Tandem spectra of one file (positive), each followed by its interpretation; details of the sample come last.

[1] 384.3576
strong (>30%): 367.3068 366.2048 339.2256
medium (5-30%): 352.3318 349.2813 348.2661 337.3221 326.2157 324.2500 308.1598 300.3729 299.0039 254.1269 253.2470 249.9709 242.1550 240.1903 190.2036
Best ion formula, uncertain: C22H46N3O2+. A better scan would help confirm this. Some main peaks are unassigned, so the spectrum may be mixed. Retention 16.7 min.

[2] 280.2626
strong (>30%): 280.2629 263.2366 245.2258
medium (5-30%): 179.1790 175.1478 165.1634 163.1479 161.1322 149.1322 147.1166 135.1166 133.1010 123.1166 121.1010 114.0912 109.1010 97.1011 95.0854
Tentatively the lipid FA 18:2 amide (C18H33NO, [M+H]+). (p = 0.68). Retention 16.3 min.
Annotated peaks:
  m/z 95.0854 C7H11+
  m/z 97.1011 C7H13+
  m/z 109.1010 C8H13+
  m/z 114.0912 C6H12NO+
  m/z 121.1010 C9H13+
  m/z 123.1166 C9H15+
  m/z 133.1010 C10H13+
  m/z 135.1166 C10H15+
  m/z 147.1166 C11H15+
  m/z 149.1322 C11H17+
  m/z 163.1479 C12H19+
  m/z 165.1634 C12H21+
  m/z 179.1790 C13H23+
  m/z 245.2258 C18H29+ (loss of H2O + NH3)
  m/z 263.2366 C18H31O+ (loss of NH3)
  m/z 280.2629 C18H34NO+ (precursor)

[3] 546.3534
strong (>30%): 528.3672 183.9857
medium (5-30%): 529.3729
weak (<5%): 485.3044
Composition C28H53NO7P+; not identified further. A better scan would help confirm this. Some main peaks are unassigned, so the spectrum may be mixed. Retention 16.7 min.

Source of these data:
Organism or sample type: Mus musculus
MS platform: LTQ Orbitrap Velos
Material: brain cortex
Treatment: wild-type West Nile virus
Strain: C57BL/6J
Time: 2 days
Extract: MPLEx chloroform/methanol, lipid phase
Method: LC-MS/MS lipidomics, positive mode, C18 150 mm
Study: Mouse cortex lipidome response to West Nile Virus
